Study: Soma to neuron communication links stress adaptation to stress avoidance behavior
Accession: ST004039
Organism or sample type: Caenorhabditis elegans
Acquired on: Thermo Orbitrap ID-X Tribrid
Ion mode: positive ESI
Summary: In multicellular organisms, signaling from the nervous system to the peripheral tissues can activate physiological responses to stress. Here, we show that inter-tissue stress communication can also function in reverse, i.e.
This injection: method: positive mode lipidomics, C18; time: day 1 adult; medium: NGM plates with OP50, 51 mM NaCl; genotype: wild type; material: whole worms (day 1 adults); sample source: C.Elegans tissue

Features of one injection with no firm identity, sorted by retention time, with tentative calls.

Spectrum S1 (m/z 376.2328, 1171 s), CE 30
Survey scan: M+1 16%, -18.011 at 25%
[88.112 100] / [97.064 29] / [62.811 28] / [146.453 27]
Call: Ion formula probably C18H34NO7+. This scan alone may not settle the call. Estimated probability 0.84.
Annotated peaks: 88.112 = C5H14N+; 97.064 = C6H9O+

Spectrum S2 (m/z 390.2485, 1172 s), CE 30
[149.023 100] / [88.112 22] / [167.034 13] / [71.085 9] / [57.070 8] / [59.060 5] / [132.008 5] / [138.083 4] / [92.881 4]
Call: Small ions: 88.112 C5H14N+, 71.085 C5H11+, 57.070 C4H9+. Formula: undetermined. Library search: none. The spectrum may be mixed.

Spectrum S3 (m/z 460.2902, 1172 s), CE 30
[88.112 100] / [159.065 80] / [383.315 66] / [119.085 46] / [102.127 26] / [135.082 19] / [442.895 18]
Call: Small ions: 119.085 C9H11+, 102.127 C6H16N+, 88.112 C5H14N+. Formula: undetermined. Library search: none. The spectrum may be mixed.

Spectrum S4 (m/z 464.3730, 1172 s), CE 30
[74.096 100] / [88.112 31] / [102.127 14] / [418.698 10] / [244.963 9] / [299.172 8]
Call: Ion formula probably C28H50NO4+. Estimated probability 0.75. The spectrum may be mixed.
Annotated peaks: 74.096 = C4H12N+; 88.112 = C5H14N+; 102.127 = C6H16N+

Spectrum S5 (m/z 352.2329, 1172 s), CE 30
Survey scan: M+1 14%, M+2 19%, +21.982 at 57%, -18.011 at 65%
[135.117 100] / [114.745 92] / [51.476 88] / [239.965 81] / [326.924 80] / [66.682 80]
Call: Ion formula probably C16H34NO7+. This ion alone may not settle the call. Much of the strong signal is not assigned to this ion.

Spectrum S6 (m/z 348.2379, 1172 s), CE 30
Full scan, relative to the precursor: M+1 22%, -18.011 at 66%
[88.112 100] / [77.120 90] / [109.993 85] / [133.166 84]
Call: Ion formula probably C17H34NO6+. This scan alone may not settle the call. Much of the strong signal is not assigned to this ion.

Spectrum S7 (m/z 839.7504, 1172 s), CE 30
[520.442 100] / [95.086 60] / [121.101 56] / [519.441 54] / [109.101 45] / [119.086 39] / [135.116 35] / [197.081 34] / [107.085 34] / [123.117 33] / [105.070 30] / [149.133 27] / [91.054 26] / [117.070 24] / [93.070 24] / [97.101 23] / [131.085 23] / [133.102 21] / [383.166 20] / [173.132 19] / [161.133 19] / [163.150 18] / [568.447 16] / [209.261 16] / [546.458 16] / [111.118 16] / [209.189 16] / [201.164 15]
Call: Small ions: 173.132 C13H17+, 135.116 C10H15+, 131.085 C10H11+, 123.117 C9H15+, 119.086 C9H11+, 109.101 C8H13+, 107.085 C8H11+, 105.070 C8H9+, 97.101 C7H13+, 95.086 C7H11+, 93.070 C7H9+, 91.054 C7H7+. Formula: undetermined. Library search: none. The spectrum may be mixed.

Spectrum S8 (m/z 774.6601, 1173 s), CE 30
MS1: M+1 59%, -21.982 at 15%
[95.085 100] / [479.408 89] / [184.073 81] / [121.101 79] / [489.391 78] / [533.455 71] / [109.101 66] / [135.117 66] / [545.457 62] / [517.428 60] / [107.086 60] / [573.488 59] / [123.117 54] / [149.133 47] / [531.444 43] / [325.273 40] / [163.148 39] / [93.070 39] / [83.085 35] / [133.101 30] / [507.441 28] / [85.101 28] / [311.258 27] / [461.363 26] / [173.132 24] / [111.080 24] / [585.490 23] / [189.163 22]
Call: Small ions: 173.132 C13H17+, 135.117 C10H15+, 133.101 C10H13+, 123.117 C9H15+, 121.101 C9H13+, 111.080 C7H11O+, 109.101 C8H13+, 107.086 C8H11+, 95.085 C7H11+, 93.070 C7H9+, 85.101 C6H13+, 83.085 C6H11+. Formula: undetermined. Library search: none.

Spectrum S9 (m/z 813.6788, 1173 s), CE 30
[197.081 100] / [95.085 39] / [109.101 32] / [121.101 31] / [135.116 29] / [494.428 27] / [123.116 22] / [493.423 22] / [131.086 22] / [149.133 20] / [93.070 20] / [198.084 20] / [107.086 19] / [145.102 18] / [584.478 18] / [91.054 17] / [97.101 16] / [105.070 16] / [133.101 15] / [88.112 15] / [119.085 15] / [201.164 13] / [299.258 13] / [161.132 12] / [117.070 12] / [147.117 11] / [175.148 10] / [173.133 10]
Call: Ion formula probably C51H90NO6+. The spectrum may be mixed.

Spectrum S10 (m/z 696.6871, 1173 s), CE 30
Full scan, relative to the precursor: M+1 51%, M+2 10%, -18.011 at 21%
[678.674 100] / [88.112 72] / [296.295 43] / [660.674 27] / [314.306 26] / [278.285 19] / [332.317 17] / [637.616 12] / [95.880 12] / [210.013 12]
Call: Ion formula probably C44H90NO4+. This scan alone may not settle the call. Estimated probability 0.71.
Annotated peaks: 88.112 = C5H14N+; 296.295 = C19H38NO+; 678.674 = C44H88NO3+ (loss of H2O)

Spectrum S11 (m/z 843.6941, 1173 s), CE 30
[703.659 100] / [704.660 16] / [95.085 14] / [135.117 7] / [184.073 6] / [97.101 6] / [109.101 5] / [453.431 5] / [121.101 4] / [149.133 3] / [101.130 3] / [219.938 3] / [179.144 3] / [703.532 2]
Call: Small ions: 135.117 C10H15+, 109.101 C8H13+, 97.101 C7H13+, 95.085 C7H11+. Formula: undetermined. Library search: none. The spectrum may be mixed.

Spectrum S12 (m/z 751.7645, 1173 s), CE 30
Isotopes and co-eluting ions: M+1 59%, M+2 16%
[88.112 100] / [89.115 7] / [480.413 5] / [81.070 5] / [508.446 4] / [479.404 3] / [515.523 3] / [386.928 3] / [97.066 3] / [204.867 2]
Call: Ranked ion formulas (unconfirmed): C48H99N2O3+, score 0.54. If right, neutral C48H98N2O3, [M+H]+. Under C48H99N2O3+: assigned ions: 88.112 C5H14N+, 81.070 C6H9+. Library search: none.

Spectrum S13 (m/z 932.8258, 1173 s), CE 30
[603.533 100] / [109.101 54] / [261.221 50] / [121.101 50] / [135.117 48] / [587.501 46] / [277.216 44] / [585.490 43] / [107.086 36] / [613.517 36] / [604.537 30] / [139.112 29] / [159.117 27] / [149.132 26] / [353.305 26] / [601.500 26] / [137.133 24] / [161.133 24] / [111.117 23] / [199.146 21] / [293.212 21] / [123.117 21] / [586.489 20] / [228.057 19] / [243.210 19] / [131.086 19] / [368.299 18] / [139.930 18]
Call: Small ions: 149.132 C11H17+, 131.086 C10H11+, 121.101 C9H13+, 109.101 C8H13+. Formula: undetermined. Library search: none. The spectrum may be mixed.

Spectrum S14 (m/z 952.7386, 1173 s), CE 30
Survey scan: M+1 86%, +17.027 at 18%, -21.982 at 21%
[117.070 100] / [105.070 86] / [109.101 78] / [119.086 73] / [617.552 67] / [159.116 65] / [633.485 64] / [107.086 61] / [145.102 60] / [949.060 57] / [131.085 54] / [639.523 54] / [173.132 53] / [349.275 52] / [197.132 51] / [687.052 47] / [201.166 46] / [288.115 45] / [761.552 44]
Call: Ion formula probably C62H98NO6+. Class: Glycerolipids. Estimated probability 0.83.
Annotated peaks: 105.070 = C8H9+; 107.086 = C8H11+; 109.101 = C8H13+; 117.070 = C9H9+; 119.086 = C9H11+; 131.085 = C10H11+; 145.102 = C11H13+; 159.116 = C12H15+; 173.132 = C13H17+; 197.132 = C15H17+; 349.275 = C25H35N+•; 617.552 = C43H71NO+•; 633.485 = C42H65O4+

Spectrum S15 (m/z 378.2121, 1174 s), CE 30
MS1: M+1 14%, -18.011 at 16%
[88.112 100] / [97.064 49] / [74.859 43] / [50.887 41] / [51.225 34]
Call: Ion formula probably C17H32NO8+. This scan alone may not settle the call. Estimated probability 0.83.
Annotated peaks: 88.112 = C5H14N+; 97.064 = C6H9O+

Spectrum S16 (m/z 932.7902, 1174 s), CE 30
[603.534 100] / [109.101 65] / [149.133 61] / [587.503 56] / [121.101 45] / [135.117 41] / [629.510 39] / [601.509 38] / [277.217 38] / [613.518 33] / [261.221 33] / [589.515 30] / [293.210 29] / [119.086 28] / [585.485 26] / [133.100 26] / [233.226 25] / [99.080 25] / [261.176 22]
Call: Likely formula C57H102O8 ([M+NH4]+, ion C57H106NO8+). Estimated probability 0.85. The spectrum may be mixed.
Annotated peaks: 99.080 = C6H11O+; 109.101 = C8H13+; 119.086 = C9H11+; 121.101 = C9H13+; 133.100 = C10H13+; 135.117 = C10H15+; 149.133 = C11H17+; 233.226 = C17H29+; 261.221 = C18H29O+; 293.210 = C18H29O3+; 585.485 = C38H65O4+; 587.503 = C38H67O4+; 603.534 = C39H71O4+; 613.518 = C40H69O4+

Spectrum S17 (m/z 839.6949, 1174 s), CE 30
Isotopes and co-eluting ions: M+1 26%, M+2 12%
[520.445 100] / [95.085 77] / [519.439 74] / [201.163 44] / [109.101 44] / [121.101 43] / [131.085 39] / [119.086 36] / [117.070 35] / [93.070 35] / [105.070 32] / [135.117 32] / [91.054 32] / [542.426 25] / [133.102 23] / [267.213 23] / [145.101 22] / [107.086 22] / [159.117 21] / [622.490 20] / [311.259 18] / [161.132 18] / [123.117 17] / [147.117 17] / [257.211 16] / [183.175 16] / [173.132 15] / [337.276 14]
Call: Composition C53H92NO6+; not identified further. Class: Glycerolipids. What was isolated is the M+1 isotope of that ion. Estimated probability 0.98.

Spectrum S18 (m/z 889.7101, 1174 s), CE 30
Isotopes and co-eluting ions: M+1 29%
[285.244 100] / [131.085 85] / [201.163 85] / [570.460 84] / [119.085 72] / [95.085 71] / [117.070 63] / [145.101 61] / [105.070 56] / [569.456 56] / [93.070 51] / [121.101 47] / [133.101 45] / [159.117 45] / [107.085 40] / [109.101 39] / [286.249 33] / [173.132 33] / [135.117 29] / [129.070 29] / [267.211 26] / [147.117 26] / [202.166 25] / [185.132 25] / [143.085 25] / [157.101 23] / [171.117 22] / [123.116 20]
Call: Composition C57H94NO6+; not identified further. Class: Glycerolipids. What was isolated is the M+1 isotope of that ion. Estimated probability 0.98.

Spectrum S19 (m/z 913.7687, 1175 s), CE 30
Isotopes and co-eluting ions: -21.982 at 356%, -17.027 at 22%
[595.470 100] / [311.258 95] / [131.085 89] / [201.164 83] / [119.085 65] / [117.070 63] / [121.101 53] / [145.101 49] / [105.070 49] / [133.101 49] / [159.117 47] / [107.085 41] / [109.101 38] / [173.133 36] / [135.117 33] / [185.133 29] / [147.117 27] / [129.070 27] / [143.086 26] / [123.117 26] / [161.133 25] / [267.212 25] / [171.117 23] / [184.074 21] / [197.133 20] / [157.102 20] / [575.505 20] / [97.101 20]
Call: Small ions: 161.133 C12H17+, 159.117 C12H15+, 145.101 C11H13+, 133.101 C10H13+, 131.085 C10H11+, 129.070 C10H9+, 123.117 C9H15+, 121.101 C9H13+, 119.085 C9H11+, 117.070 C9H9+, 109.101 C8H13+, 107.085 C8H11+, 105.070 C8H9+, 97.101 C7H13+. Formula: undetermined. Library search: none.
